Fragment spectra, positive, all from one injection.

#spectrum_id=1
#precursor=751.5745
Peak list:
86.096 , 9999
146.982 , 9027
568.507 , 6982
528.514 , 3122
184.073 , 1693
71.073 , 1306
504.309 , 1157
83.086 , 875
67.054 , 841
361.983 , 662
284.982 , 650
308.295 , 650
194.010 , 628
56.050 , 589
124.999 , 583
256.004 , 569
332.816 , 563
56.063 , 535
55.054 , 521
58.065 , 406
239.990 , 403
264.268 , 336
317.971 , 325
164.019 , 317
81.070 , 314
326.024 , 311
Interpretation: Likely formula C41H81N2O6P ([M+Na]+, ion C41H81N2NaO6P+). Estimated probability 0.94.

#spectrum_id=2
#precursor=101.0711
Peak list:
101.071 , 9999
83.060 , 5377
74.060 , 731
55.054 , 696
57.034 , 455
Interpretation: Likely formula C4H8N2O ([M+H]+, ion C4H9N2O+). Estimated probability 0.89.

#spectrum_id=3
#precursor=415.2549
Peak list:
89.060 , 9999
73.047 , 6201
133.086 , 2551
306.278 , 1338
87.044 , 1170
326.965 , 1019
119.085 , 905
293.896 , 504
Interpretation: Likely Nonaethylene glycol, OCCOCCOCCOCCOCCOCCOCCOCCOCCO (C18H38O10, [M+H]+). Estimated probability 0.84.
Ranked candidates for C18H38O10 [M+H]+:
- Nonaethylene glycol, OCCOCCOCCOCCOCCOCCOCCOCCOCCO (84%)
- other (16%)

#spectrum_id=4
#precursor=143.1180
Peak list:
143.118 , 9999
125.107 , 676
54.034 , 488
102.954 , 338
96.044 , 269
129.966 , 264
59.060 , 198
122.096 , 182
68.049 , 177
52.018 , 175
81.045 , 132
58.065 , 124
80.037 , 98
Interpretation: Likely formula C7H14N2O ([M+H]+, ion C7H15N2O+). Estimated probability 0.75.

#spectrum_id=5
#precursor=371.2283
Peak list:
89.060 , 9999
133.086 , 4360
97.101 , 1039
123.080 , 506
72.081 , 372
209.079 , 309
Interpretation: Likely Octaethylene glycol, OCCOCCOCCOCCOCCOCCOCCOCCO (C16H34O9, [M+H]+). Class: Organooxygen compounds. Estimated probability 0.88.
Ranked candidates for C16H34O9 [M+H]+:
- Octaethylene glycol, OCCOCCOCCOCCOCCOCCOCCOCCO (88%)
- other (12%)

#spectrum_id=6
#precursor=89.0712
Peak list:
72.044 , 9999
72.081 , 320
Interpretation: Likely formula C3H8N2O ([M+H]+, ion C3H9N2O+). Estimated probability 0.85.
Ranked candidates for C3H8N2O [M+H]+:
- 1,1-Dimethylurea, CN(C)C(N)=O (7%)
- alaninamide, CC(N)C(N)=O (4%)
- beta-alaninamide, NCCC(N)=O (3%)
- other (86%)

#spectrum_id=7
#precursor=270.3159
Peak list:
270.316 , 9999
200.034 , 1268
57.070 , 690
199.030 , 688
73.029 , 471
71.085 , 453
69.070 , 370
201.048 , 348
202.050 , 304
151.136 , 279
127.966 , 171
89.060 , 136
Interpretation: The ion is C18H40N+.

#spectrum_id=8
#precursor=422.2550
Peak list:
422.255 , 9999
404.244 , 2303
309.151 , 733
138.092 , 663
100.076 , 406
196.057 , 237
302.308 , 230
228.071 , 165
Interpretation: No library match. No formula scored well. Neutral losses: H2O to 404.244. By mass alone: 138.092 C8H12NO+, 100.076 C5H10NO+.

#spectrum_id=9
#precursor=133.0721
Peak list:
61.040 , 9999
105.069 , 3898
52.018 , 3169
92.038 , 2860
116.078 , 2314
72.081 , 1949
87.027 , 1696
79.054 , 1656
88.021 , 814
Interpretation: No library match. No formula scored well. By mass alone: 79.054 C6H7+, 72.081 C4H10N+, 52.018 C3H2N+.

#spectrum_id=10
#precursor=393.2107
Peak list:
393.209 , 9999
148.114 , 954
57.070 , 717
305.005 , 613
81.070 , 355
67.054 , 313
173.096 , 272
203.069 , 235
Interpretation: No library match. No formula scored well. By mass alone: 81.070 C6H9+, 67.054 C5H7+, 57.070 C4H9+.

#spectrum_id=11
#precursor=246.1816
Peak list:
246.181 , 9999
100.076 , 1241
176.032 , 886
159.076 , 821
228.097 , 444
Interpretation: Tentative composition C11H24N3O3+. Estimated probability 0.60.

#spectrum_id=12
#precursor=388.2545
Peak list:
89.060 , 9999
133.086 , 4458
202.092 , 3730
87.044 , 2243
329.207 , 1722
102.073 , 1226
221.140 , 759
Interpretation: Likely Octaethylene glycol, OCCOCCOCCOCCOCCOCCOCCOCCO (C16H34O9, [M+NH4]+). Class: Organooxygen compounds. Estimated probability 0.86.
Ranked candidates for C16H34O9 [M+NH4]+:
- Octaethylene glycol, OCCOCCOCCOCCOCCOCCOCCOCCO (86%)
- other (14%)

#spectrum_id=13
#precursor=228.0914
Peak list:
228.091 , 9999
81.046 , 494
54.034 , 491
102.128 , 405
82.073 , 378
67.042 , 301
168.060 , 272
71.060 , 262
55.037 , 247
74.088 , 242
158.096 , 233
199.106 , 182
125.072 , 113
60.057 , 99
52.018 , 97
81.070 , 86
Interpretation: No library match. No formula scored well. By mass alone: 102.128 C6H16N+, 81.070 C6H9+, 71.060 C3H7N2+, 54.034 C3H4N+, 52.018 C3H2N+.

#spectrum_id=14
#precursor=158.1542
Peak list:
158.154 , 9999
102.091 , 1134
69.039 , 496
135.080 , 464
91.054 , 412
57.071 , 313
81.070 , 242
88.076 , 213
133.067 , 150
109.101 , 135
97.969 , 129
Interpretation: Likely formula C9H19NO ([M+H]+, ion C9H20NO+). Estimated probability 0.83.
Ranked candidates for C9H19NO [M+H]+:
- N,N-dibutylformamide, CCCCN(C=O)CCCC (12%)
- N-tert-butyl-2,2-dimethylpropanamide, CC(C)(C)NC(=O)C(C)(C)C (7%)
- other (81%)

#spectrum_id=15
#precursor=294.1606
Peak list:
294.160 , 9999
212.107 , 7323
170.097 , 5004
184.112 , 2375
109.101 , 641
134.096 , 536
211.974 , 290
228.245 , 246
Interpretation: Likely ondansetron, Cc1nccn1CC1CCc2c(c3ccccc3n2C)C1=O (C18H19N3O, [M+H]+). Class: Indoles and derivatives. Estimated probability 0.73.
Ranked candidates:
- ondansetron, Cc1nccn1CC1CCc2c(c3ccccc3n2C)C1=O as [M+H]+ (73%)
- Cn1c2c(c3ccccc31)C(=O)C(Cn1cc[n+](C)c1)CC2 as [M]+ (3%)
- Cc1nccn1CC1(C)CCC(=O)c2c1[nH]c1ccccc21 as [M+H]+ (3%)
- other (21%)
